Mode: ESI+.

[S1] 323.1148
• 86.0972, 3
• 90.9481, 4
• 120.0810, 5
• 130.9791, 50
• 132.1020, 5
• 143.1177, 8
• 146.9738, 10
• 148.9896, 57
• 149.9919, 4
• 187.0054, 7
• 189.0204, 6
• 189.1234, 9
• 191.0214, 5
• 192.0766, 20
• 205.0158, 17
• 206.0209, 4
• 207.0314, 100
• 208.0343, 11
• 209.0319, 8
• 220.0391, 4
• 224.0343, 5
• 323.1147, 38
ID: Small ions: 132.1020 C6H14NO2+, 120.0810 C8H10N+. Retention 38 s.

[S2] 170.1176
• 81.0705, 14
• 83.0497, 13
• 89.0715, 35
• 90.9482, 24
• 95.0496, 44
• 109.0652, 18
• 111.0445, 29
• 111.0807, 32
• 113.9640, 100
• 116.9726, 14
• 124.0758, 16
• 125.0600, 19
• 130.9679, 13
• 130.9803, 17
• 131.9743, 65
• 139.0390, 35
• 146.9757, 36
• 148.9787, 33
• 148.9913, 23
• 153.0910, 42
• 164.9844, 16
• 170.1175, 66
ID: The ion is C9H16NO2+. May be an in-source fragment. Some main peaks are unassigned, so the spectrum may be mixed. Retention 41 s.

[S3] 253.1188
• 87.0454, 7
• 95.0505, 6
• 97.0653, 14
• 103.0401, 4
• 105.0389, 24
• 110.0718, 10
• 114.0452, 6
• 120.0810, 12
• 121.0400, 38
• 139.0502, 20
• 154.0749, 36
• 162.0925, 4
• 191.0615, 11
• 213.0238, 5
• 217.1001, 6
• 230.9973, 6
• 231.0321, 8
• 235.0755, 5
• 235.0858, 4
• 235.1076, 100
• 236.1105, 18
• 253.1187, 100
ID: Likely formula C12H16N2O4 ([M+H]+, ion C12H17N2O4+). This scan alone may not settle the call. Confidence 0.89. Retention 44 s.
Peaks:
m/z 97.0653 C6H9O+
m/z 103.0401 C4H7O3+
m/z 120.0810 C8H10N+
m/z 121.0400 C6H5N2O+
m/z 139.0502 C6H7N2O2+
m/z 154.0749 C7H10N2O2+•
m/z 235.1076 C12H15N2O3+ (H2O lost)
m/z 253.1187 C12H17N2O4+ precursor

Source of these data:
Listed for the study as a whole: Homo sapiens, environmental samples
MS platform: Orbitrap (Q-Exactive)
Study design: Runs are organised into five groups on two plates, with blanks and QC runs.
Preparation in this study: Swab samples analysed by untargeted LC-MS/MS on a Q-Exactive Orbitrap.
Run details: material: swab
Repository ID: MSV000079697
